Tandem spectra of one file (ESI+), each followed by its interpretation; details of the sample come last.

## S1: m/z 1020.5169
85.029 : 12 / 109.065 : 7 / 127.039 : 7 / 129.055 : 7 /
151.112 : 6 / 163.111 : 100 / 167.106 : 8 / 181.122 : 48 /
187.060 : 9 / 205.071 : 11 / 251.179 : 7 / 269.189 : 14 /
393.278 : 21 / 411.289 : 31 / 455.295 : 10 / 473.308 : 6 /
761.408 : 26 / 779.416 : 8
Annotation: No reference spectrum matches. No confident formula. Fragments with one fitting formula: 163.111 C11H15O+, 151.112 C10H15O+, 129.055 C6H9O3+, 109.065 C7H9O+, 85.029 C4H5O2+. RT 4.9 min.

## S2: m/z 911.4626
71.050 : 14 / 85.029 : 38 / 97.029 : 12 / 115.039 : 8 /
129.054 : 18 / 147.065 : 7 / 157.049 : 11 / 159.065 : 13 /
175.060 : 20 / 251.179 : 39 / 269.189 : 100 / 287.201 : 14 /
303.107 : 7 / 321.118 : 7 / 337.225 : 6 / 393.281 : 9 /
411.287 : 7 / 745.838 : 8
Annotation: C46H71O18+; most likely C46H70O18 as [M+H]+. No structure assigned. Likely class: Steroids and steroid derivatives. RT 4.9 min.
Peak assignments: 71.050 C4H7O+; 85.029 C4H5O2+; 97.029 C5H5O2+; 115.039 C5H7O3+; 129.054 C6H9O3+; 147.065 C6H11O4+; 157.049 C7H9O4+; 159.065 C7H11O4+; 175.060 C7H11O5+; 251.179 C19H23+; 269.189 C19H25O+; 287.201 C19H27O2+; 303.107 C13H19O8+; 321.118 C13H21O9+

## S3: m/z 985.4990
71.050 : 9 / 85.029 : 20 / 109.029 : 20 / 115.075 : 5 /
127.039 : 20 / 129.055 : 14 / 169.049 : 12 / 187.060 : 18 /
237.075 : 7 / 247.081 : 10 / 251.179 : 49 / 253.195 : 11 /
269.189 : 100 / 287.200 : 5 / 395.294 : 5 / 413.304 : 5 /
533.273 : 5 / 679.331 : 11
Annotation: C49H77O20+; most likely C49H76O20 as [M+H]+. No structure assigned. Likely class: Steroids and steroid derivatives. RT 5.0 min.
Peak assignments: 71.050 C4H7O+; 85.029 C4H5O2+; 109.029 C6H5O2+; 115.075 C6H11O2+; 129.055 C6H9O3+; 169.049 C8H9O4+; 187.060 C8H11O5+; 237.075 C12H13O5+; 247.081 C10H15O7+; 251.179 C19H23+; 253.195 C19H25+; 269.189 C19H25O+; 287.200 C19H27O2+; 395.294 C27H39O2+; 413.304 C27H41O3+; 679.331 C35H51O13+

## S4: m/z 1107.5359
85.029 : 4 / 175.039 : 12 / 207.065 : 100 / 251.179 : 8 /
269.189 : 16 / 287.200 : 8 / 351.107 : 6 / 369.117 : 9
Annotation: Best ion formula, uncertain: C54H84NaO22+. Another ion of the same compound would help confirm this. RT 5.2 min.
Peak assignments: 85.029 C4H5O2+; 175.039 C10H7O3+; 207.065 C11H11O4+; 251.179 C19H23+; 269.189 C19H25O+; 287.200 C19H27O2+; 351.107 C17H19O8+; 369.117 C17H21O9+

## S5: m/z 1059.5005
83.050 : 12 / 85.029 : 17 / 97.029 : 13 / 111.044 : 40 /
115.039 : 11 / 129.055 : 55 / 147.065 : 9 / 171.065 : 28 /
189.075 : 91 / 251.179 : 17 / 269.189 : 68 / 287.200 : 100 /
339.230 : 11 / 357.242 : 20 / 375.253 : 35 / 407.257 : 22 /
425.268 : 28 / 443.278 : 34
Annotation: Best ion formula, uncertain: C51H79O23+. Likely class: Steroids and steroid derivatives. RT 5.3 min.
Peak assignments: 83.050 C5H7O+; 85.029 C4H5O2+; 97.029 C5H5O2+; 111.044 C6H7O2+; 115.039 C5H7O3+; 129.055 C6H9O3+; 147.065 C6H11O4+; 171.065 C8H11O4+; 189.075 C8H13O5+; 251.179 C19H23+; 269.189 C19H25O+; 287.200 C19H27O2+; 357.242 C23H33O3+; 375.253 C23H35O4+; 407.257 C27H35O3+; 425.268 C27H37O4+; 443.278 C27H39O5+

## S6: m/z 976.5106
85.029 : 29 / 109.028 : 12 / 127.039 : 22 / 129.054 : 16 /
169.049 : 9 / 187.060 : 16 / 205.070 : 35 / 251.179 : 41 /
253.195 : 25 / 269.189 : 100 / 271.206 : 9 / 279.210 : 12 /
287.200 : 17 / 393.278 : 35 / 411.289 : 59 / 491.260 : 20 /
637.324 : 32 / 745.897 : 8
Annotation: Tentatively C=C(CCC1(O)OC2CC3C4CC=C5CC(O)CC(OC6OC(COC(C)=O)C(O)C(O)C6OC6OC(C)C(O)C(O)C6O)C5(C)C4CCC3(C)C2C1C)COC1OC(CO)C(O)C(O)C1O or a related isomer (C47H74O20, [M+NH4]+). Likely class: Steroids and steroid derivatives. RT 5.3 min.
Structure candidates for C47H74O20 [M+NH4]+, most likely first: C=C(CCC1(O)OC2CC3C4CC=C5CC(O)CC(OC6OC(COC(C)=O)C(O)C(O)C6OC6OC(C)C(O)C(O)C6O)C5(C)C4CCC3(C)C2C1C)COC1OC(CO)C(O)C(O)C1O 0.39; none of these 0.61
Peak assignments: 85.029 C4H5O2+; 109.028 C6H5O2+; 129.054 C6H9O3+; 169.049 C8H9O4+; 187.060 C8H11O5+; 205.070 C8H13O6+; 251.179 C19H23+; 253.195 C19H25+; 269.189 C19H25O+; 271.206 C19H27O+; 279.210 C21H27+; 287.200 C19H27O2+; 393.278 C27H37O2+; 411.289 C27H39O3+; 491.260 C37H33N+•; 637.324 C33H49O12+

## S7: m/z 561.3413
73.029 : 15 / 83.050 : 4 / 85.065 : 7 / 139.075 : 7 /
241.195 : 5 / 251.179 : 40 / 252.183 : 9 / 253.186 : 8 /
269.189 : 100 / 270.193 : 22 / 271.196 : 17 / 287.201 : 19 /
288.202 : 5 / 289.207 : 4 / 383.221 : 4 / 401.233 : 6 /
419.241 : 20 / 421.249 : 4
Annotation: Tentatively C=C1CCC2(OC1)OC1CC3C4CC=C5CC(O)CC(OC6OCC(O)C(O)C6O)C5(C)C4CCC3(C)C1C2C or a related isomer (C32H48O8, [M+H]+). Likely class: Steroids and steroid derivatives. RT 5.4 min.
Structure candidates for C32H48O8 [M+H]+, most likely first: C=C1CCC2(OC1)OC1CC3C4CC=C5CC(OC6OCC(O)C(O)C6O)CC(O)C5(C)C4CCC3(C)C1C2C 0.07; C=C1CCC2(OC1)OC1CC3C4CC=C5CC(O)CC(OC6OCC(O)C(O)C6O)C5(C)C4CCC3(C)C1C2C 0.06; none of these 0.87
Peak assignments: 73.029 C3H5O2+; 85.065 C5H9O+; 139.075 C8H11O2+; 241.195 C18H25+; 251.179 C19H23+; 269.189 C19H25O+; 287.201 C19H27O2+; 401.233 C24H33O5+; 419.241 C24H35O6+

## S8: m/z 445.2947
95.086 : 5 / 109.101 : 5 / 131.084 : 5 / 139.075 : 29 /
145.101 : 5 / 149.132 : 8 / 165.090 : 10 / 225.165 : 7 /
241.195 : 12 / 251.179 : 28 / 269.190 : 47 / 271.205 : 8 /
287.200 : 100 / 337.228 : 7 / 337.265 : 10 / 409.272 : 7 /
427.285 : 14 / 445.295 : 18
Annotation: C27H41O5+; most likely C27H40O5 as [M+H]+. No structure assigned. Likely class: Steroids and steroid derivatives. RT 5.6 min.
Structure candidates for C27H40O5 [M+H]+, most likely first: C=C1COC2(OC3CC4C5CC=C6CC(O)CC(O)C6(C)C5CCC4(C)C3C2C)C(O)C1 0.14; none of these 0.86
Peak assignments: 95.086 C7H11+; 109.101 C8H13+; 131.084 C10H11+; 139.075 C8H11O2+; 145.101 C11H13+; 149.132 C11H17+; 165.090 C10H13O2+; 241.195 C18H25+; 251.179 C19H23+; 269.190 C19H25O+; 271.205 C19H27O+; 287.200 C19H27O2+; 427.285 C27H39O4+; 445.295 C27H41O5+ precursor

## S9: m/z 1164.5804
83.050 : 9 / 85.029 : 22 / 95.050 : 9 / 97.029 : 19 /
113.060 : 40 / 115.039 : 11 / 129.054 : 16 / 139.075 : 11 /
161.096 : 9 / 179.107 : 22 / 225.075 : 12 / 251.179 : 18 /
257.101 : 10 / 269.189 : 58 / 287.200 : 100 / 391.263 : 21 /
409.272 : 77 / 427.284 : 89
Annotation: Best ion formula, uncertain: C55H90NO25+. RT 5.8 min.
Structure candidates for C55H86O25 [M+NH4]+, most likely first: Camellioside B, CC(=O)OC1C(CO)OC(OC2C(OC3CCC4(C)C(CCC5(C)C4CC=C4C6CC(C)(C)CCC6(O)C(=O)CC45C)C3(C)C)OC(C(=O)O)C(O)C2OC2OC(CO)C(O)C(O)C2OC2OC(CO)C(O)C(O)C2O)C(O)C1O 0.08; Camellidin I, CC(=O)OC12CC(C)(C)CCC1C(=O)CC1(C)C2=CCC2C3(C)CCC(OC4OC(C(=O)O)C(OC5OC(CO)C(O)C(O)C5OC5OC(CO)C(O)C(O)C5O)C(O)C4OC4OC(CO)C(O)C(O)C4O)C(C)(C)C3CCC21C 0.04; none of these 0.88
Peak assignments: 83.050 C5H7O+; 85.029 C4H5O2+; 95.050 C6H7O+; 97.029 C5H5O2+; 113.060 C6H9O2+; 115.039 C5H7O3+; 129.054 C6H9O3+; 139.075 C8H11O2+; 161.096 C11H13O+; 179.107 C11H15O2+; 225.075 C11H13O5+; 251.179 C19H23+; 257.101 C12H17O6+; 269.189 C19H25O+; 287.200 C19H27O2+; 391.263 C27H35O2+; 409.272 C27H37O3+; 427.284 C27H39O4+

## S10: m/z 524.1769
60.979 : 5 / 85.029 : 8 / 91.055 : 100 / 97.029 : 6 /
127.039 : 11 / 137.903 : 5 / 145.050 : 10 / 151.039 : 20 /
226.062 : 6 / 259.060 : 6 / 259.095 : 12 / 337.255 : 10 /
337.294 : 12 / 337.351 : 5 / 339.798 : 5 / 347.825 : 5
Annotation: Best ion formula, uncertain: C24H30NO12+. RT 5.9 min.
Peak assignments: 85.029 C4H5O2+; 91.055 C7H7+; 97.029 C5H5O2+; 145.050 C6H9O4+; 151.039 C8H7O3+; 259.060 C14H11O5+

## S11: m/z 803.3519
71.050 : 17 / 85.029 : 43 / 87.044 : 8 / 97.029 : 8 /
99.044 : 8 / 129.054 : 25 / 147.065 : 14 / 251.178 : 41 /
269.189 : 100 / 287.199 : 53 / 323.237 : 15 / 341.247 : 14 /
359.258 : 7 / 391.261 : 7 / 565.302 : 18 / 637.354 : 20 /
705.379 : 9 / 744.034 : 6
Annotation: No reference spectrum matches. No confident formula. Fragments with one fitting formula: 129.054 C6H9O3+, 99.044 C5H7O2+, 87.044 C4H7O2+, 85.029 C4H5O2+, 71.050 C4H7O+. RT 6.0 min.

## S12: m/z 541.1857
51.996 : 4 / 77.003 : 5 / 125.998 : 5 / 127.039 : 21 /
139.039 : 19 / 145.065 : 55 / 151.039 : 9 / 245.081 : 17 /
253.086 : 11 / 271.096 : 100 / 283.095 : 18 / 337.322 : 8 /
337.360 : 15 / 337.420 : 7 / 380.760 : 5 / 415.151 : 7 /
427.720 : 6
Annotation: Possibly a dimer of the ion at 271.096. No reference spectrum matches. No confident formula. Fragments with one fitting formula: 139.039 C7H7O3+. RT 6.4 min.

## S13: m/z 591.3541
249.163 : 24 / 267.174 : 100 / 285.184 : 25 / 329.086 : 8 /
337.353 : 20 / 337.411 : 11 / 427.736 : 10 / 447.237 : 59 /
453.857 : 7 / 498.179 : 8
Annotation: C33H51O9+; most likely C33H50O9 as [M+H]+. No structure assigned. This scan alone may not settle the call. RT 6.5 min.
Structure candidates for C33H50O9 [M+H]+, most likely first: CC1CCC2(OC1)OC1CC3C4CC=C5CC(OC(=O)C(O)C(O)C(O)C(O)C=O)CCC5(C)C4CCC3(C)C1C2C 0.16; CC1CCC2(OC1)OC1CC3C4CC=C5CC(OC6OC(C(=O)O)C(O)C(O)C6O)CCC5(C)C4CCC3(C)C1C2C (in silico) 0.11; none of these 0.73
Peak assignments: 249.163 C19H21+; 267.174 C19H23O+; 285.184 C19H25O2+; 329.086 C14H17O9+; 447.237 C25H35O7+

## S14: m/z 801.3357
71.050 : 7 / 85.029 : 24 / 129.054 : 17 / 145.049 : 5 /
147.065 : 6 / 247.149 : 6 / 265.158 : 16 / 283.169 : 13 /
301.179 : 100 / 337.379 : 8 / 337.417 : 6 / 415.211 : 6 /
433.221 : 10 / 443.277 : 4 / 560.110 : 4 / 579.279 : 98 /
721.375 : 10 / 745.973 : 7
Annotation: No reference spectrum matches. No confident formula. Fragments with one fitting formula: 129.054 C6H9O3+, 71.050 C4H7O+. RT 6.7 min.

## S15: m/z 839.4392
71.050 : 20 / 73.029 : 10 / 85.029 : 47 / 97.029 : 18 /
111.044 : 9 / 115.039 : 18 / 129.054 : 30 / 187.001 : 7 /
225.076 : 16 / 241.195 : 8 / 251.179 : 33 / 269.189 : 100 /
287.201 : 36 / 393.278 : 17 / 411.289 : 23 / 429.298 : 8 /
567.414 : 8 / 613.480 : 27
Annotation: C43H67O16+; most likely C43H66O16 as [M+H]+. No structure assigned. Likely class: Steroids and steroid derivatives. RT 7.3 min.
Peak assignments: 71.050 C4H7O+; 73.029 C3H5O2+; 85.029 C4H5O2+; 97.029 C5H5O2+; 111.044 C6H7O2+; 115.039 C5H7O3+; 129.054 C6H9O3+; 225.076 C11H13O5+; 241.195 C18H25+; 251.179 C19H23+; 269.189 C19H25O+; 287.201 C19H27O2+; 393.278 C27H37O2+; 411.289 C27H39O3+; 429.298 C27H41O4+

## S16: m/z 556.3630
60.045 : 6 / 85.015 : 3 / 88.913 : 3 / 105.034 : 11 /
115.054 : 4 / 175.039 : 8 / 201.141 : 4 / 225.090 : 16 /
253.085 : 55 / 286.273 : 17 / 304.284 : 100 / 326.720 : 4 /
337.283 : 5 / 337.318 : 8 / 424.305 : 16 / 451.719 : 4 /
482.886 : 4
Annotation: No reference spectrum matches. Candidate ion formulas, none certain: C33H50NO6+ (70% of fragment height). Assuming C33H50NO6+: fragment formulas: 424.305 C24H42NO5+, 304.284 C17H38NO3+, 286.273 C17H36NO2+, 253.085 C16H13O3+, 225.090 C15H13O2+, 175.039 C10H7O3+, 105.034 C7H5O+, 60.045 C2H6NO+. RT 7.4 min.

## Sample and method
Species: Ruscus aculeatus
MS platform: Orbitrap Fusion
Setting: botanical garden, adult live plants
Material: stem
Study: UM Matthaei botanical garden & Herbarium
